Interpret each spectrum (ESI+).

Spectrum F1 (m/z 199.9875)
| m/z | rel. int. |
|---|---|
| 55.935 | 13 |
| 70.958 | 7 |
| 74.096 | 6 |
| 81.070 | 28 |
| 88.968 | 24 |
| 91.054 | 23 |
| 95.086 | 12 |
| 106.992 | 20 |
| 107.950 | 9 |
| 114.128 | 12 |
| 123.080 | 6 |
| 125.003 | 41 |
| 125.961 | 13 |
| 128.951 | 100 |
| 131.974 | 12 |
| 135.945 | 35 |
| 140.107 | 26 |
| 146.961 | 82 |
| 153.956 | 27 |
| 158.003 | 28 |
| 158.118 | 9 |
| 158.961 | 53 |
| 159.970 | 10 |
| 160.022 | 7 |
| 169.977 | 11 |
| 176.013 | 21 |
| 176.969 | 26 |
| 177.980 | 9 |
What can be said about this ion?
Likely iron adduct ion: FeC5H8N2O3+. (p = 0.95). Retention 2.5 min.

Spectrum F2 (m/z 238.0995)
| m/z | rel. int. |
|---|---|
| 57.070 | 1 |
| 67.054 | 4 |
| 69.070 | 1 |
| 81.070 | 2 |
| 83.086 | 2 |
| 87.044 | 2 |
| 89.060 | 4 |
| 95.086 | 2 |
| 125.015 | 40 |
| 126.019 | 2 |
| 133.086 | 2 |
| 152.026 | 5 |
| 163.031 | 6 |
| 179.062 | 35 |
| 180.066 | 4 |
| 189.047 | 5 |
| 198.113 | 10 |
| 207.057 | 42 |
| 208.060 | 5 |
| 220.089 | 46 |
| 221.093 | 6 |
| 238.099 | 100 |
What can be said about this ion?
[M+H]+ of C13H16ClNO, probably Ketamine, CNC1(c2ccccc2Cl)CCCCC1=O. (p = 0.82). Retention 2.5 min.
Assigned peaks: 67.054 C5H7+ | 81.070 C6H9+ | 95.086 C7H11+ | 125.015 C7H6Cl+ chlorobenzyl | 152.026 C8H7ClN+ loss of C5H10O | 163.031 C10H8Cl+ loss of C3H9NO | 179.062 C11H12Cl+ loss of C2H5NO | 189.047 C12H10Cl+ loss of CH7NO | 207.057 C12H12ClO+ loss of CH5N | 220.089 C13H15ClN+ loss of H2O | 238.099 C13H17ClNO+ precursor
Possible structures for C13H16ClNO [M+H]+ (probability): Ketamine, CNC1(c2ccccc2Cl)CCCCC1=O, p=82% | 1-(2-Chloro-N-methylbenzimidoyl)cyclopentanol, CN=C(c1ccccc1Cl)C1(O)CCCC1, p=5% | 1-(2-chlorophenyl)-2-methyliminocyclohexan-1-ol, CN=C1CCCCC1(O)c1ccccc1Cl, p=4% | something else, p=9%

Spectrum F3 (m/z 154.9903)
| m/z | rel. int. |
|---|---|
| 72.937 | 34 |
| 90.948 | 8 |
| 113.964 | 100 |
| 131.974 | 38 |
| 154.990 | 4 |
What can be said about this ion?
Likely inorganic or metal-containing ion. (p = 0.80). Retention 2.5 min.

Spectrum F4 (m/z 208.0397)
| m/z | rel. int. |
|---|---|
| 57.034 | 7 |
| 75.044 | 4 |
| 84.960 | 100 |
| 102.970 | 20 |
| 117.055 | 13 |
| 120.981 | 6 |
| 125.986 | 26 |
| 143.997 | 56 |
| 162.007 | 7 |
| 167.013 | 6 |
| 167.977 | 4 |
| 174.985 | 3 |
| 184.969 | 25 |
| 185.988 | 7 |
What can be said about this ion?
Likely calcium adduct ion: CaC7H10N3O2+. (p = 0.66). Retention 2.5 min.

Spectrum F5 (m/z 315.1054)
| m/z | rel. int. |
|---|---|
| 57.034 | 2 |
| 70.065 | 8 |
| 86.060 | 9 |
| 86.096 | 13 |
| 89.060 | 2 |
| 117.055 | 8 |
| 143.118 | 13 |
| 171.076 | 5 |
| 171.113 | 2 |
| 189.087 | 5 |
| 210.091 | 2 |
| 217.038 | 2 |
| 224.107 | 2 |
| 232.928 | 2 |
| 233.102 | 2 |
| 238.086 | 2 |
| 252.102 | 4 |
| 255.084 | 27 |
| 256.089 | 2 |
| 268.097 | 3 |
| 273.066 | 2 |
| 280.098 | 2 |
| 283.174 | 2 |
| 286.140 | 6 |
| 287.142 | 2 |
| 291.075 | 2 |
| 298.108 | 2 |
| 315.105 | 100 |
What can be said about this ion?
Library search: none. Formula: undetermined. Neutral losses: C2H4O2 to 255.084. Fragments with one fitting formula: 171.076 C7H11N2O3+, 117.055 C5H9O3+, 89.060 C4H9O2+, 86.096 C5H12N+, 86.060 C4H8NO+, 70.065 C4H8N+, 57.034 C3H5O+. Often a marker: 86.096 (leucine or isoleucine immonium), 70.065 (proline immonium); isomers are possible. Retention 2.4 min.

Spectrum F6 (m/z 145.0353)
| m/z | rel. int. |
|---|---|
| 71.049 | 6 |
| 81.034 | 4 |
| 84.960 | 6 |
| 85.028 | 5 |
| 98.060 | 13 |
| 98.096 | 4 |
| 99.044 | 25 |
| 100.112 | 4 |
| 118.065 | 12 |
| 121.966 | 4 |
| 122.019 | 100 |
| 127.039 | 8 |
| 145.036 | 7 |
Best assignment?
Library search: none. Formula: undetermined. Fragments with one fitting formula: 99.044 C5H7O2+, 71.049 C4H7O+. Retention 2.6 min.

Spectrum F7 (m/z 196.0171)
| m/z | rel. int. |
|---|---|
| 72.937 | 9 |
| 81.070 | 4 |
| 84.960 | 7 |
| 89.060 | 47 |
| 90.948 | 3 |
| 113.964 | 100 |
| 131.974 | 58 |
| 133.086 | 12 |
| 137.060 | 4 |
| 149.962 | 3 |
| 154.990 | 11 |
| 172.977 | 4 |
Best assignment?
Likely iron adduct ion: FeC6H10N3O+. (p = 0.73). Retention 2.6 min.

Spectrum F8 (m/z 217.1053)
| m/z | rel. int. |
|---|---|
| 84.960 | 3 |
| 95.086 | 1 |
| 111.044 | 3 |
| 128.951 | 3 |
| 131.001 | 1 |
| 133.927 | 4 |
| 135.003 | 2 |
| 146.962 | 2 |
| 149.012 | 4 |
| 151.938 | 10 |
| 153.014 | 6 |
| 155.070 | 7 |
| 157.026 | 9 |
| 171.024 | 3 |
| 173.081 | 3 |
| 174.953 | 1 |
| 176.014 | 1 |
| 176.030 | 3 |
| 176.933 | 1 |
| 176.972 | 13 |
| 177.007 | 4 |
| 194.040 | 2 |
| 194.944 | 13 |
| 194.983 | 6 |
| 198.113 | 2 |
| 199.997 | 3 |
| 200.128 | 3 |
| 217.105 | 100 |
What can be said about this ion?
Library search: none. Formula: undetermined. Fragments with one fitting formula: 155.070 C8H11O3+, 111.044 C6H7O2+, 95.086 C7H11+. Retention 2.5 min.

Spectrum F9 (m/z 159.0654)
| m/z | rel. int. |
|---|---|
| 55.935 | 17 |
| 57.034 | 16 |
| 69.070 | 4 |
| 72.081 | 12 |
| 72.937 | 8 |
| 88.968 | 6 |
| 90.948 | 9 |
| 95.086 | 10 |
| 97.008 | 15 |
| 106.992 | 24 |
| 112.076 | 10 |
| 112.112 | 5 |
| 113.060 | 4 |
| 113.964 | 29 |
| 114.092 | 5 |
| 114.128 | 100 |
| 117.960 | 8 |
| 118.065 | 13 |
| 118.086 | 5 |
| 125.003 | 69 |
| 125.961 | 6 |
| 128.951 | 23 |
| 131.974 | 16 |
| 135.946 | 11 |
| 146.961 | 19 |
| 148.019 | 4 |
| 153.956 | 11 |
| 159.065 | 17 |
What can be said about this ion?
Best ion formula, uncertain: C7H11O4+. This scan alone may not settle the call. Much of the strong signal is not assigned to this ion. Retention 2.5 min.

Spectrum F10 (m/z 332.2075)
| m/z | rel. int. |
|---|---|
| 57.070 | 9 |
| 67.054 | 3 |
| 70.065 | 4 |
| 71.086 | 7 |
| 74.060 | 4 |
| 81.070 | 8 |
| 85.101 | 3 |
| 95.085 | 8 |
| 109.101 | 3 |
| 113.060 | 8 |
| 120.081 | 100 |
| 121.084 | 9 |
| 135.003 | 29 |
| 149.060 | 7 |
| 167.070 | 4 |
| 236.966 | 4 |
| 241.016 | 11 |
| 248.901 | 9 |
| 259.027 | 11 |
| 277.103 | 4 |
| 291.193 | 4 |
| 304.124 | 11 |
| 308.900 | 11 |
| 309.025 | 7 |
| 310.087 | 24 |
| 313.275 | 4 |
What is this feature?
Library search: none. Formula candidates: C16H30NO6+ (score 0.12, explains 46%). Fragments with one fitting formula: 120.081 C8H10N+, 113.060 C6H9O2+, 95.085 C7H11+, 81.070 C6H9+, 71.086 C5H11+, 57.070 C4H9+. Often a marker: 120.081 (phenylalanine immonium); isomers are possible. Retention 2.5 min.

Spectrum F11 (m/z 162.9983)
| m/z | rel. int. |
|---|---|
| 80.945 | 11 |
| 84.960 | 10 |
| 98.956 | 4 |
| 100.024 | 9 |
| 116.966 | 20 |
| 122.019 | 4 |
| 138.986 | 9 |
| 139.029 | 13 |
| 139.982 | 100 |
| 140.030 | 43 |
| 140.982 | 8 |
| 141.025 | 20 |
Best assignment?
Likely inorganic or metal-containing ion. (p = 0.80). Retention 2.5 min.

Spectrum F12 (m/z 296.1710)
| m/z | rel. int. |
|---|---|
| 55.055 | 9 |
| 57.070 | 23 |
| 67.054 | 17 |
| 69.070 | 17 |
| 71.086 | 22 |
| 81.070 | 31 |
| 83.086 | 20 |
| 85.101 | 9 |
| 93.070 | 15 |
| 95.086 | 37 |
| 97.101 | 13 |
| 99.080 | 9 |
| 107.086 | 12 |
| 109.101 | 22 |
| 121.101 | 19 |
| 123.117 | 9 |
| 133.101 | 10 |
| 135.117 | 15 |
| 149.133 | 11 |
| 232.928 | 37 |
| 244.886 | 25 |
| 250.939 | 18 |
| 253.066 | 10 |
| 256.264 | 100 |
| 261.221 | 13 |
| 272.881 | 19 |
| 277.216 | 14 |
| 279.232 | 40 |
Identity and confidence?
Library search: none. Formula: undetermined. Fragments with one fitting formula: 99.080 C6H11O+, 97.101 C7H13+, 95.086 C7H11+, 93.070 C7H9+, 85.101 C6H13+, 83.086 C6H11+, 81.070 C6H9+, 71.086 C5H11+, 69.070 C5H9+, 67.054 C5H7+, 57.070 C4H9+, 55.055 C4H7+. Retention 2.4 min.

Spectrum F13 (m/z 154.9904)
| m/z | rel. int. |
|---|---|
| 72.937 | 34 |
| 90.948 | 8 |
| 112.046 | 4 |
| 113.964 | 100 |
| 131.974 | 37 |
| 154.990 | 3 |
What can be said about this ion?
Likely inorganic or metal-containing ion. (p = 0.80). Retention 2.4 min.

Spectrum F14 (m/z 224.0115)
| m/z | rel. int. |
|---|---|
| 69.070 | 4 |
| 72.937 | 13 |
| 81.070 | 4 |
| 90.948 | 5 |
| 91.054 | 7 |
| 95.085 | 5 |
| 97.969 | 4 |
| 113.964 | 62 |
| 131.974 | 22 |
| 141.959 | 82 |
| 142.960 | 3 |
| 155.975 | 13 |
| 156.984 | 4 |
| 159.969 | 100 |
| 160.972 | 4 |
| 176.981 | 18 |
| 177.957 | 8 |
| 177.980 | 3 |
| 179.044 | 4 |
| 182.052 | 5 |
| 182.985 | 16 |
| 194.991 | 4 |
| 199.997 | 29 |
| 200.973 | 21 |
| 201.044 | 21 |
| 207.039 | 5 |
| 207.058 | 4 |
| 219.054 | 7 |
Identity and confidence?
Likely inorganic or metal-containing ion. (p = 0.80). Retention 2.5 min.

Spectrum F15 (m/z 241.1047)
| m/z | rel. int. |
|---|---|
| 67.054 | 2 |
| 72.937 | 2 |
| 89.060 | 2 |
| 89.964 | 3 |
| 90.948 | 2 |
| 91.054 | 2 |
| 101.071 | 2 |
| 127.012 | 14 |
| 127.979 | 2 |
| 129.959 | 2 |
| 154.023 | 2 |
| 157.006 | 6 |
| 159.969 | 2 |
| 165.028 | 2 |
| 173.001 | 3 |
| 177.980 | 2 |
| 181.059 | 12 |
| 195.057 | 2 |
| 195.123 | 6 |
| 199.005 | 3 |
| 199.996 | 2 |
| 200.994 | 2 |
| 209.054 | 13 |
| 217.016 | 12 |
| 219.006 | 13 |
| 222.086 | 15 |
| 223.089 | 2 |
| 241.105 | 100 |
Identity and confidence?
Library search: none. Formula: undetermined. Fragments with one fitting formula: 101.071 C4H9N2O+, 91.054 C7H7+, 89.060 C4H9O2+, 67.054 C5H7+. Often a marker: 89.060 (polyethylene glycol unit); isomers are possible. Retention 2.5 min.

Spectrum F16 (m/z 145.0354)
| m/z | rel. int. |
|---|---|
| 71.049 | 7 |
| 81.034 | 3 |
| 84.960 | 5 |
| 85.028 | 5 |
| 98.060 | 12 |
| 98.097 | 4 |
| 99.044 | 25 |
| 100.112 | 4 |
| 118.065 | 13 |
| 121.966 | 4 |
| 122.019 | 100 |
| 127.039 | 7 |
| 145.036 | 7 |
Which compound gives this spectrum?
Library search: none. Formula: undetermined. Fragments with one fitting formula: 99.044 C5H7O2+, 71.049 C4H7O+. Retention 2.5 min.

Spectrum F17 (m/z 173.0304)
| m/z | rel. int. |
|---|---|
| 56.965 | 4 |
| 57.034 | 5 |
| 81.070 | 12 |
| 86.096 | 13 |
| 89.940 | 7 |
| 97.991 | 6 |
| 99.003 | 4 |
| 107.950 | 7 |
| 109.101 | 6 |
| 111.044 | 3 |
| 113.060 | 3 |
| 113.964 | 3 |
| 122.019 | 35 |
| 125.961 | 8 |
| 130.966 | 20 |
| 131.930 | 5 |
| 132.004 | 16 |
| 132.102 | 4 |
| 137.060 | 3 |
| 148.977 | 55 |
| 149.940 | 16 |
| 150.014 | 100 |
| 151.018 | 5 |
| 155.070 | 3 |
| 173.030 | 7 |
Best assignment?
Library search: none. Formula: undetermined. Retention 2.6 min.

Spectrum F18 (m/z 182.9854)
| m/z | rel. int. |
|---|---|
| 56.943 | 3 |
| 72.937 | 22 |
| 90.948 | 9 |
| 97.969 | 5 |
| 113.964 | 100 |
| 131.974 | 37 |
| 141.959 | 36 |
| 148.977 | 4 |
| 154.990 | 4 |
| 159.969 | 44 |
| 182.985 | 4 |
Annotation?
Likely inorganic or metal-containing ion. (p = 0.80). Retention 2.5 min.

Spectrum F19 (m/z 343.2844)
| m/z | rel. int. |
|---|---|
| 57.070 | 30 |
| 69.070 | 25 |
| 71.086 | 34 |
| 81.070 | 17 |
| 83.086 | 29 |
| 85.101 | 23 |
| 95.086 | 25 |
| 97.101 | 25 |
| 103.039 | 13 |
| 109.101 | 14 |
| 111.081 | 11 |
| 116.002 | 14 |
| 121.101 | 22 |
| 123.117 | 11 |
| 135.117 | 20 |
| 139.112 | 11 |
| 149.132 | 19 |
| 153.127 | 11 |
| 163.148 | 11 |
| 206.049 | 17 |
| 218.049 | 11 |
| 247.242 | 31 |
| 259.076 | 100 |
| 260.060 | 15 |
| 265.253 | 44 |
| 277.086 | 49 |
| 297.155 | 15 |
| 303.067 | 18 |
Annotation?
Ion formula C20H39O4+; adduct and structure open. (p = 1.00). Retention 2.5 min.
Assigned peaks: 57.070 C4H9+ | 69.070 C5H9+ | 71.086 C5H11+ | 81.070 C6H9+ | 83.086 C6H11+ | 85.101 C6H13+ | 95.086 C7H11+ | 97.101 C7H13+ | 103.039 C4H7O3+ | 109.101 C8H13+ | 111.081 C7H11O+ | 121.101 C9H13+ | 123.117 C9H15+ | 135.117 C10H15+ | 139.112 C9H15O+ | 149.132 C11H17+ | 153.127 C10H17O+ | 163.148 C12H19+ | 247.242 C18H31+ loss of C2H8O4 | 265.253 C18H33O+ loss of C2H6O3

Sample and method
Source: Baboon
MS platform: Q Exactive
Preparation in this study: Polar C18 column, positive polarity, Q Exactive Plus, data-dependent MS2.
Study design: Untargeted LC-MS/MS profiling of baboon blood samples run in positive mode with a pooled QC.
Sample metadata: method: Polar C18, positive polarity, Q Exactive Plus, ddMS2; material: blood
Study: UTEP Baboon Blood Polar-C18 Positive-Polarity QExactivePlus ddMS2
